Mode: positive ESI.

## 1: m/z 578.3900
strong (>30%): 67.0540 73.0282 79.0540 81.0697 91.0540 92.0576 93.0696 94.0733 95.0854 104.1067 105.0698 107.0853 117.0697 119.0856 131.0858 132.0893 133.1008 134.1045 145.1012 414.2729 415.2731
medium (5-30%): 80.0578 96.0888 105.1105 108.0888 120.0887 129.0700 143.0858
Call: Low-mass fragments fit 145.1012 C11H13+, 143.0858 C11H11+, 133.1008 C10H13+, 131.0858 C10H11+, 129.0700 C10H9+, 119.0856 C9H11+, 117.0697 C9H9+, 107.0853 C8H11+, 105.0698 C8H9+, 104.1067 C5H14NO+, 95.0854 C7H11+, 93.0696 C7H9+, 91.0540 C7H7+, 81.0697 C6H9+, 79.0540 C6H7+, 73.0282 C3H5O2+, 67.0540 C5H7+. Possible markers: 104.1067 (choline), 91.0540 (benzyl or tropylium). Retention 17.3 min.

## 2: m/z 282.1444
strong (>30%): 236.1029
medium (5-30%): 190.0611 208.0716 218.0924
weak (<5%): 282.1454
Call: [M+H]+ of C13H19N3O4; best candidate, uncertain: CCOC(=O)C(=CNc1cc(C)nn1C)C(=O)OCC. Estimated probability 0.52. Retention 17.3 min.
Structure candidates for C13H19N3O4 [M+H]+, most likely first: CCOC(=O)C(=CNc1cc(C)nn1C)C(=O)OCC (0.52); CCOC(=O)C(=CNc1ccnn1CC)C(=O)OCC (0.06); CCOC(=O)Nc1cc(NC(=O)OCC)c(C)nc1C (0.05); not listed (0.37)
Fragment ions: 282.1454 = C13H20N3O4+ (precursor); 236.1029 = C11H14N3O3+; 218.0924 = C11H12N3O2+; 208.0716 = C9H10N3O3+

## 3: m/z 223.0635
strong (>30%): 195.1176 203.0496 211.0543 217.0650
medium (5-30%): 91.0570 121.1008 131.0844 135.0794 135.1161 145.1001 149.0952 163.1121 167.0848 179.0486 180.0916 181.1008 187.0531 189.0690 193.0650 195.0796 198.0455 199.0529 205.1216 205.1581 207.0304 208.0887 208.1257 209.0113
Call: No confident match or formula. Retention 17.4 min.

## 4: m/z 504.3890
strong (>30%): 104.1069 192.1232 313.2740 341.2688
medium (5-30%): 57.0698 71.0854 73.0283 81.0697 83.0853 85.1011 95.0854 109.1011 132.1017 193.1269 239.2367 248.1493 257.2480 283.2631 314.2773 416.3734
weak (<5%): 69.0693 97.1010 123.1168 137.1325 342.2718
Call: Ranked ion formulas (unconfirmed): C27H54NO7+ (score 0.82, explains 91%). Under C27H54NO7+: fragments: 416.3734 C24H50NO4+, 341.2688 C20H37O4+, 313.2740 C19H37O3+, 283.2631 C18H35O2+, 257.2480 C16H33O2+, 248.1493 C11H22NO5+, 239.2367 C16H31O+, 192.1232 C8H18NO4+, 123.1168 C9H15+, 109.1011 C8H13+, 97.1010 C7H13+, 95.0854 C7H11+, 85.1011 C6H13+, 83.0853 C6H11+, 81.0697 C6H9+, 73.0283 C3H5O2+, 71.0854 C5H11+, 57.0698 C4H9+. Retention 17.6 min.

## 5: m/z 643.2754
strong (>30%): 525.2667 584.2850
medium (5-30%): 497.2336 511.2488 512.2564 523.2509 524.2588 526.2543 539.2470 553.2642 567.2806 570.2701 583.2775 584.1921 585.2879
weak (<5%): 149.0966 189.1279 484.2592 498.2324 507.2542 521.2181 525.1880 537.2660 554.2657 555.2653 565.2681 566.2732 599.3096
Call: Tentative composition C35H39N4O8+. A better scan would help confirm this. Retention 17.6 min.

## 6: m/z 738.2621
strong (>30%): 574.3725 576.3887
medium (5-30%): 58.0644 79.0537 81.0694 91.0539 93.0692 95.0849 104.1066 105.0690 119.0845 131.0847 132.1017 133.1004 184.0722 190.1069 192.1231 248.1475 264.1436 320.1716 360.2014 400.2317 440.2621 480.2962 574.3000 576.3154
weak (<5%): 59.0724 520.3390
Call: Low-mass fragments fit 132.1017 C6H14NO2+, 104.1066 C5H14NO+, 95.0849 C7H11+, 93.0692 C7H9+, 91.0539 C7H7+, 81.0694 C6H9+, 79.0537 C6H7+. Possible markers: 104.1066 (choline). Retention 17.7 min.

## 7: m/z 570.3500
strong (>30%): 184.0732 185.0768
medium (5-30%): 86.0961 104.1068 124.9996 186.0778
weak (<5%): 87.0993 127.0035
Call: Low-mass fragments fit 104.1068 C5H14NO+, 86.0961 C5H12N+. Retention 17.7 min.

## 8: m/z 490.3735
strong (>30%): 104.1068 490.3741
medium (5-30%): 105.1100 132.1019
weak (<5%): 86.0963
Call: [M+H]+ of C26H51NO7; probably LDGCC 16:0, CCCCCCCCCCCCCCCC(=O)OCC(O)COC(OCC[N+](C)(C)C)C(=O)[O-] or a near isomer. Estimated probability 0.84. Retention 17.8 min.
Structure candidates for C26H51NO7 [M+H]+, most likely first: LDGCC 16:0, CCCCCCCCCCCCCCCC(=O)OCC(O)COC(OCC[N+](C)(C)C)C(=O)[O-] (0.84); not listed (0.16)
Fragment ions: 490.3741 = C26H52NO7+ (precursor); 132.1019 = C6H14NO2+; 104.1068 = C5H14NO+

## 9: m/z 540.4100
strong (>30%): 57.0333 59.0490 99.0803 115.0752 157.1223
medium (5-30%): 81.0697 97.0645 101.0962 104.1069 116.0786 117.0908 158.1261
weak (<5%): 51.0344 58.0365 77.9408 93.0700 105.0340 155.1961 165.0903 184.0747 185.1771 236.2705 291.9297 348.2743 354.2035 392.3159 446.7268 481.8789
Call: Likely formula C27H54O9 ([M+NH4]+, ion C27H58NO9+). Class: Organooxygen compounds. Estimated probability 0.89. Retention 17.8 min.
Structure candidates for C27H54O9 [M+NH4]+, most likely first: C=CCOCC(C)OCC(C)OCC(C)OCC(C)OCC(C)OCC(C)OCC(C)OCC(C)O (in silico) (0.19); C=CCOC(C)COC(C)COC(C)COC(C)COC(C)COC(C)COC(C)COC(C)CO (in silico) (0.03); not listed (0.78)
Fragment ions: 157.1223 = C9H17O2+; 117.0908 = C6H13O2+; 115.0752 = C6H11O2+; 101.0962 = C6H13O+; 99.0803 = C6H11O+; 97.0645 = C6H9O+; 81.0697 = C6H9+; 59.0490 = C3H7O+; 57.0333 = C3H5O+

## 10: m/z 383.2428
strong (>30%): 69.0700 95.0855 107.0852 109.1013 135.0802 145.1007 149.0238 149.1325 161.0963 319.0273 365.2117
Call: Tentative composition C21H35O6+. A better scan would help confirm this. Estimated probability 0.76. Retention 17.8 min.
Fragment ions: 161.0963 = C11H13O+; 149.1325 = C11H17+; 149.0238 = C8H5O3+; 145.1007 = C11H13+; 135.0802 = C9H11O+; 109.1013 = C8H13+; 107.0852 = C8H11+; 95.0855 = C7H11+; 69.0700 = C5H9+

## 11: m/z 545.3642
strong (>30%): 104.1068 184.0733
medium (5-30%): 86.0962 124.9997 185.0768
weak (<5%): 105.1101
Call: Low-mass fragments fit 104.1068 C5H14NO+, 86.0962 C5H12N+. Possible markers: 104.1068 (choline). Retention 17.9 min.

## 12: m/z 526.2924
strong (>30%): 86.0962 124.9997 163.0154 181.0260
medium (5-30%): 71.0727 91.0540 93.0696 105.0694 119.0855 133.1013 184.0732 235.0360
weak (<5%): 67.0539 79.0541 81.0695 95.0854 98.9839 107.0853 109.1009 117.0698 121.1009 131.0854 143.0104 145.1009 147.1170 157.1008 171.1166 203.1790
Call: Tentative composition C27H45NO7P+. Estimated probability 0.78. Retention 17.9 min.
Fragment ions: 235.0360 = C8H12O6P+; 184.0732 = C5H15NO4P+; 181.0260 = C5H10O5P+; 163.0154 = C5H8O4P+; 133.1013 = C10H13+; 131.0854 = C10H11+; 124.9997 = C2H6O4P+; 119.0855 = C9H11+; 107.0853 = C8H11+; 105.0694 = C8H9+; 95.0854 = C7H11+; 93.0696 = C7H9+; 91.0540 = C7H7+; 86.0962 = C5H12N+; 81.0695 = C6H9+; 79.0541 = C6H7+

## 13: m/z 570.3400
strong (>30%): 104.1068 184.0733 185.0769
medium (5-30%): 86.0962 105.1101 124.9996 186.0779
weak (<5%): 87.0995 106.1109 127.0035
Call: Low-mass fragments fit 104.1068 C5H14NO+, 86.0962 C5H12N+. Possible markers: 104.1068 (choline). Retention 17.9 min.

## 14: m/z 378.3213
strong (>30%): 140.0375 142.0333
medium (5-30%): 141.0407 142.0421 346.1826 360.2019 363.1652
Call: Tentative composition C20H44NO5+. A better scan would help confirm this. Retention 18.0 min.

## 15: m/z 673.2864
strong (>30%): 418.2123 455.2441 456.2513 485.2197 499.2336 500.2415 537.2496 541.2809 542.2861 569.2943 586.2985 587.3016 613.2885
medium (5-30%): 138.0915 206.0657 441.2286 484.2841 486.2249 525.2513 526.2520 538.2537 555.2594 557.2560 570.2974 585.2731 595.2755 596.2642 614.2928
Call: Likely formula C36H40N4O9 ([M+H]+, ion C36H41N4O9+). A better scan would help confirm this. Estimated probability 0.70. Retention 18.0 min.
Fragment ions: 585.2731 = C35H39NO7+•; 557.2560 = C35H33N4O3+; 525.2513 = C33H35NO5+•; 484.2841 = C32H38NO3+; 441.2286 = C27H29N4O2+; 418.2123 = C25H28N3O3+; 206.0657 = C7H12NO6+; 138.0915 = C8H12NO+

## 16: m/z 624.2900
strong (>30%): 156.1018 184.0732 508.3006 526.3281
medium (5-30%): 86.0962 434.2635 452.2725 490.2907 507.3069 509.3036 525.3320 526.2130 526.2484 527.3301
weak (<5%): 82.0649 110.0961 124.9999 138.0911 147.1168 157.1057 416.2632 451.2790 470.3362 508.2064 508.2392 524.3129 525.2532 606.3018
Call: Low-mass fragments fit 156.1018 C8H14NO2+, 86.0962 C5H12N+. Retention 18.1 min.

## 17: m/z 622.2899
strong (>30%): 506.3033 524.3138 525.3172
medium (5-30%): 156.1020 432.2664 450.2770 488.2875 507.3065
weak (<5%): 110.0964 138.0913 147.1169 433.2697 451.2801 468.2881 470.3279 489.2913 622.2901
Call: Losses from the precursor: H3PO4 to 524.3138. Low-mass fragments fit 156.1020 C8H14NO2+. Ranked ion formulas (unconfirmed): C33H46NNaO7P+ (score 0.18, explains 98%). Retention 18.1 min.

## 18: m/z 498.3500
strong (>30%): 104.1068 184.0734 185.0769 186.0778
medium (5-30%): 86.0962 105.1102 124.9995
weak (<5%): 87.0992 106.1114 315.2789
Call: Low-mass fragments fit 104.1068 C5H14NO+, 86.0962 C5H12N+. Possible markers: 104.1068 (choline). Retention 18.2 min.

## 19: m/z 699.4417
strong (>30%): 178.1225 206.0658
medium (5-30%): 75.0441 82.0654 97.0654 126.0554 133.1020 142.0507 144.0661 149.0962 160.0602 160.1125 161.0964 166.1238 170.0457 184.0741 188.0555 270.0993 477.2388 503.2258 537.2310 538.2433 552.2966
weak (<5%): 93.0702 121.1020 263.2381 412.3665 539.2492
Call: Low-mass fragments fit 160.1125 C11H14N+, 160.0602 C6H10NO4+, 149.0962 C10H13O+, 126.0554 C6H8NO2+, 82.0654 C5H8N+, 75.0441 C3H7O2+. Retention 18.3 min.

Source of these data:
Source given for the study: environmental samples
Instrument: Q Exactive
Preparation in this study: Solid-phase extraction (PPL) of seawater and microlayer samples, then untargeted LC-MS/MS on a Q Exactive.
Setting: seaspray mesocosm
Extract: solid-phase extraction (PPL)
Material: total organic matter
Project: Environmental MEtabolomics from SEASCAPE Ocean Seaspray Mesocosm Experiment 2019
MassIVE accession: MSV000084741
